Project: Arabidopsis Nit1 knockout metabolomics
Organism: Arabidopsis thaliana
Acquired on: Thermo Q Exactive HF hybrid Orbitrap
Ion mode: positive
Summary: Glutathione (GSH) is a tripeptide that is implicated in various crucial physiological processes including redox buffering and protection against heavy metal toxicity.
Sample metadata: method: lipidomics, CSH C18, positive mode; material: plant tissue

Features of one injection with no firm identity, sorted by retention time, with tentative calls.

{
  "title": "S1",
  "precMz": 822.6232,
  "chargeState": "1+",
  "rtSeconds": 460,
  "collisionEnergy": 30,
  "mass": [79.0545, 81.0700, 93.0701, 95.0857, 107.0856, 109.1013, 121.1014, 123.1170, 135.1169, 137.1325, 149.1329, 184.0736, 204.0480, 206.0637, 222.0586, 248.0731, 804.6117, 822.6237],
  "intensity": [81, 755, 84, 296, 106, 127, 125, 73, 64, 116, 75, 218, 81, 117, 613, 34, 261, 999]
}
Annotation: Mass differences fit H2O to 804.6117. By mass alone: 149.1329 C11H17+, 137.1325 C10H17+, 135.1169 C10H15+, 123.1170 C9H15+, 121.1014 C9H13+, 109.1013 C8H13+, 107.0856 C8H11+, 95.0857 C7H11+, 93.0701 C7H9+, 81.0700 C6H9+, 79.0545 C6H7+. No formula scored well. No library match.

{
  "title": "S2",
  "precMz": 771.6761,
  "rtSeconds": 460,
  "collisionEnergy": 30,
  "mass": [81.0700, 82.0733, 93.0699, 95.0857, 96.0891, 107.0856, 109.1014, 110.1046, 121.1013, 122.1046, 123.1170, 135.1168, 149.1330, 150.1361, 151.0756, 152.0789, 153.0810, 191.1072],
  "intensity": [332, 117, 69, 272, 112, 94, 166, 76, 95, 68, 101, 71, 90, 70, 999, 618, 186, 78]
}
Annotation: By mass alone: 151.0756 C9H11O2+, 149.1330 C11H17+, 135.1168 C10H15+, 123.1170 C9H15+, 121.1013 C9H13+, 109.1014 C8H13+, 107.0856 C8H11+, 95.0857 C7H11+, 93.0699 C7H9+, 81.0700 C6H9+. No formula scored well. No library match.

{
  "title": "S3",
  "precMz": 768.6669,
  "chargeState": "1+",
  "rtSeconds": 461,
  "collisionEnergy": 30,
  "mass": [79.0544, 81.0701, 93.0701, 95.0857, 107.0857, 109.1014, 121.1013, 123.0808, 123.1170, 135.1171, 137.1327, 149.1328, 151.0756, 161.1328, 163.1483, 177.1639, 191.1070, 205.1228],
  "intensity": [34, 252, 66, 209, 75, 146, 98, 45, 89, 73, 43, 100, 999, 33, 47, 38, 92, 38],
  "assignment": ["", "C6H9+", "C7H9+", "C7H11+", "C8H11+", "C8H13+", "C9H13+", "C8H11O+", "C9H15+", "C10H15+", "C10H17+", "C11H17+", "C9H11O2+", "", "C12H19+", "", "C12H15O2+", ""]
}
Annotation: Ion C53H86NO2+, likely [M+NH4]+ of C53H82O2; structure open. Class: Prenol lipids.
Possible structures for C53H82O2 [M+NH4]+ (probability): plastochromanol 8, CC(C)=CCCC(C)=CCCC(C)=CCCC(C)=CCCC(C)=CCCC(C)=CCCC(C)=CCCC(C)=CCCC1(C)CCc2cc(O)c(C)c(C)c2O1 0.25; plastoquinol-9, CC(C)=CCCC(C)=CCCC(C)=CCCC(C)=CCCC(C)=CCCC(C)=CCCC(C)=CCCC(C)=CCCC(C)=CCc1cc(O)c(C)c(C)c1O 0.22; other 0.53

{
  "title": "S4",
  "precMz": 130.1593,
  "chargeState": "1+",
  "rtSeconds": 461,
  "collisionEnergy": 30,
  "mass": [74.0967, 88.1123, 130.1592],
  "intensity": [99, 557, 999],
  "assignment": ["C4H12N+ loss of C4H8", "C5H14N+ loss of C3H6", "precursor"]
}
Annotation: Ion formula C8H20N+; adduct and structure open. Class: Organonitrogen compounds.

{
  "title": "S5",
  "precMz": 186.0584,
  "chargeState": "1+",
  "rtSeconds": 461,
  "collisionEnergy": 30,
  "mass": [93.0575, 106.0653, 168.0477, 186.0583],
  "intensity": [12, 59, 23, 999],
  "assignment": ["C6H7N+•", "C7H8N+ loss of CH4O2S", "C8H10NOS+ loss of H2O", "precursor"]
}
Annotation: Best ion formula, uncertain: C8H12NO2S+. The call may need more than this one scan.

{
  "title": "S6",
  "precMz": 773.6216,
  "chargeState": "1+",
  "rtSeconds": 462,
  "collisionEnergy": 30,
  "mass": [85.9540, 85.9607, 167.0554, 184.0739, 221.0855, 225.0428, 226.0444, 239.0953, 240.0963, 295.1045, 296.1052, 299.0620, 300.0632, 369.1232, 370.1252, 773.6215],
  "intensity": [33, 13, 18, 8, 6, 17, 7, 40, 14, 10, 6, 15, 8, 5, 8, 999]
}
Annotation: Best ion formula, uncertain: C53H82NaO2+. This ion alone may not settle the call.

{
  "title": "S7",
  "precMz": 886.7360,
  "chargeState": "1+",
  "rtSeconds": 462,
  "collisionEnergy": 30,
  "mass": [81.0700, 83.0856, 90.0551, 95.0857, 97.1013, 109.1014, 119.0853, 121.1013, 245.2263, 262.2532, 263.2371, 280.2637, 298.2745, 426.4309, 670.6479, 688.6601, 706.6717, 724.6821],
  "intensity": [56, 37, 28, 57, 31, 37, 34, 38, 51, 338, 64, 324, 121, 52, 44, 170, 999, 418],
  "assignment": ["C6H9+", "", "", "C7H11+", "", "", "", "", "C18H29+", "C18H32N+", "C18H31O+", "C18H34NO+", "C18H36NO2+", "C27H56NO2+", "", "C45H86NO3+ loss of C6H14O7", "C45H88NO4+ loss of C6H12O6", "C45H90NO5+ loss of C6H10O5"]
}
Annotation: A weak lead: HexCer 45:1;O4, C51H99NO10, [M+H]+.

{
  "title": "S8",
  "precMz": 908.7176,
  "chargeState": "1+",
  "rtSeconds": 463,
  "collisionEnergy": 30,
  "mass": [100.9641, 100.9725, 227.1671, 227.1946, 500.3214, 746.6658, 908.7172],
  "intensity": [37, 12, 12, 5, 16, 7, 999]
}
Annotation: Ion formula C51H99NNaO10+; adduct and structure open.

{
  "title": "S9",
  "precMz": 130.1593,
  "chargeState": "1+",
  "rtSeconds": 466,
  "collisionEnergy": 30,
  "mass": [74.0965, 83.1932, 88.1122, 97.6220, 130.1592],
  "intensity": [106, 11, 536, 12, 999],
  "assignment": ["C4H12N+ loss of C4H8", "", "C5H14N+ loss of C3H6", "", "precursor"]
}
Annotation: Ion formula C8H20N+; adduct and structure open. Class: Organonitrogen compounds.

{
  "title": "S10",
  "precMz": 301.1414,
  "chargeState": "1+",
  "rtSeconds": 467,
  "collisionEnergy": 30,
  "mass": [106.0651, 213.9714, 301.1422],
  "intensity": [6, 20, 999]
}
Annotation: Best ion formula, uncertain: C16H22NaO4+. A better scan would help confirm this.

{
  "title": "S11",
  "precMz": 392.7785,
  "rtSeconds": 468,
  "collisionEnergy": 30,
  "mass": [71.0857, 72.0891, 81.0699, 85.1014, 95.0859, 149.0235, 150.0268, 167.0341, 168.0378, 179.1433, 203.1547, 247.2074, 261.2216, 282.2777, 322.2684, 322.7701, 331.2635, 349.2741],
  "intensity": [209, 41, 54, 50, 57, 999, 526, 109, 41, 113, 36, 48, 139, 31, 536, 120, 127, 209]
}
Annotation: By mass alone: 95.0859 C7H11+, 81.0699 C6H9+, 71.0857 C5H11+. No formula scored well. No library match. The spectrum may be mixed.

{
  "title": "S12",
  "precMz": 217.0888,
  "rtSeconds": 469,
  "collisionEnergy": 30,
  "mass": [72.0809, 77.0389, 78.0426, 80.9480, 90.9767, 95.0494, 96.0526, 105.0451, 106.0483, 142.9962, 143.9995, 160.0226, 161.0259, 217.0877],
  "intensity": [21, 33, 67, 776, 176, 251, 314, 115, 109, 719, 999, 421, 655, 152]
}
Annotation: Mass differences fit C4H8 to 161.0259. By mass alone: 95.0494 C6H7O+. No formula scored well. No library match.

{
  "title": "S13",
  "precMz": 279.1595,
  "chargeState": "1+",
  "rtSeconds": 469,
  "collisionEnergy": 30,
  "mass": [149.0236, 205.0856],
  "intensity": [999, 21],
  "assignment": ["C8H5O3+ loss of C8H18O", ""]
}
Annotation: [M+H]+ of C16H22O4; a weak lead is Dibutyl phthalate, CCCCOC(=O)c1ccccc1C(=O)OCCCC or something close to it. Class: Benzene and substituted derivatives.
Possible structures for C16H22O4 [M+H]+ (probability): Dibutyl phthalate, CCCCOC(=O)c1ccccc1C(=O)OCCCC 0.47; Diisobutyl phthalate, CC(C)COC(=O)c1ccccc1C(=O)OCC(C)C 0.06; Octyl hydrogen phthalate, CCCCCCCCOC(=O)c1ccccc1C(=O)O 0.05; other 0.42

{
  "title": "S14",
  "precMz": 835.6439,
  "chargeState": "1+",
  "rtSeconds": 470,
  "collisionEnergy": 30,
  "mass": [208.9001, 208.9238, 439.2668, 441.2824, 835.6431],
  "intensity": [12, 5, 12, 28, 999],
  "assignment": ["", "", "C22H40NaO7+", "C22H42NaO7+", "precursor"]
}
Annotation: [M+Na]+ of C51H88O7; a weak lead is 16:0-Glc-Stigmasterol, CCCCCCCCCCCCCCCC(=O)OCC1OC(OC2CCC3(C)C(=CCC4C3CCC3(C)C(C(C)C=CC(CC)C(C)C)CCC43)C2)C(O)C(O)C1O or something close to it.

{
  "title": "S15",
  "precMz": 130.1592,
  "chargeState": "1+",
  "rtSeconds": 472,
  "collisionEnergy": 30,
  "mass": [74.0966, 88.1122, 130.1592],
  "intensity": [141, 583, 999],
  "assignment": ["C4H12N+ loss of C4H8", "C5H14N+ loss of C3H6", "precursor"]
}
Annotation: Ion formula C8H20N+; adduct and structure open. Class: Organonitrogen compounds.
